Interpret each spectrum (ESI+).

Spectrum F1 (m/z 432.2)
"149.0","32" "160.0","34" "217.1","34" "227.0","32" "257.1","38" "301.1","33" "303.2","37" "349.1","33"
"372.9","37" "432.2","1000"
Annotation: Best ion formula, uncertain: C23H36ClNNaO3+. Another ion of the same compound would help confirm this. RT 6.4 min.

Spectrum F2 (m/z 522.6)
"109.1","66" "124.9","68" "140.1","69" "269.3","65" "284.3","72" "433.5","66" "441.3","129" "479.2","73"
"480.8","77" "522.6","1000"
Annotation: Best ion formula, uncertain: C36H76N+. A better scan would help confirm this. RT 8.8 min.

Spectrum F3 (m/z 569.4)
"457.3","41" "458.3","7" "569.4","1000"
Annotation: Tentatively Tris(2-ethylhexyl)trimellitate, CCCCC(CC)COC(=O)c1ccc(C(=O)OCC(CC)CCCC)c(C(=O)OCC(CC)CCCC)c1 or a related isomer (C33H54O6, [M+Na]+). RT 11.5 min.
Candidates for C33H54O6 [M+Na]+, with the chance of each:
  trioctyl benzene-1,2,4-tricarboxylate, CCCCCCCCOC(=O)c1ccc(C(=O)OCCCCCCCC)c(C(=O)OCCCCCCCC)c1 0.16
  Tris(2-ethylhexyl)trimellitate, CCCCC(CC)COC(=O)c1ccc(C(=O)OCC(CC)CCCC)c(C(=O)OCC(CC)CCCC)c1 0.10
  trioctan-2-yl benzene-1,2,4-tricarboxylate, CCCCCCC(C)OC(=O)c1ccc(C(=O)OC(C)CCCCCC)c(C(=O)OC(C)CCCCCC)c1 0.05
  tris(6-methylheptyl) benzene-1,2,4-tricarboxylate, CC(C)CCCCCOC(=O)c1ccc(C(=O)OCCCCCC(C)C)c(C(=O)OCCCCCC(C)C)c1 0.04
  not listed 0.65

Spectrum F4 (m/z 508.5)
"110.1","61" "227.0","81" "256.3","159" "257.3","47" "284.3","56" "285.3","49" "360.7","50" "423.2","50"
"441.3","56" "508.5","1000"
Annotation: Best ion formula, uncertain: C34H70NO+. A better scan would help confirm this. RT 11.6 min.

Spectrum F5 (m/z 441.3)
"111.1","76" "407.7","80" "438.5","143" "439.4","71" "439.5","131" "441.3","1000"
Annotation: Best ion formula, uncertain: C26H42NaO4+. A better scan would help confirm this. RT 11.9 min.

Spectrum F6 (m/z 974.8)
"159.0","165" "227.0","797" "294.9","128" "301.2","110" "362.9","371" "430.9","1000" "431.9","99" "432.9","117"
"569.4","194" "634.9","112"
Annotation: Best ion formula, uncertain: C63H108NO6+. A better scan would help confirm this. RT 12.1 min.

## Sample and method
Organism: Cyanobacteria
Acquired on: maXis
Preparation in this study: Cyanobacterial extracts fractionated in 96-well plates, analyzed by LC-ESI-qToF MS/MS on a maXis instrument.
This injection: method: LC-ESI-qToF MS/MS, maXis
Project: Cyanobacteria
Accession: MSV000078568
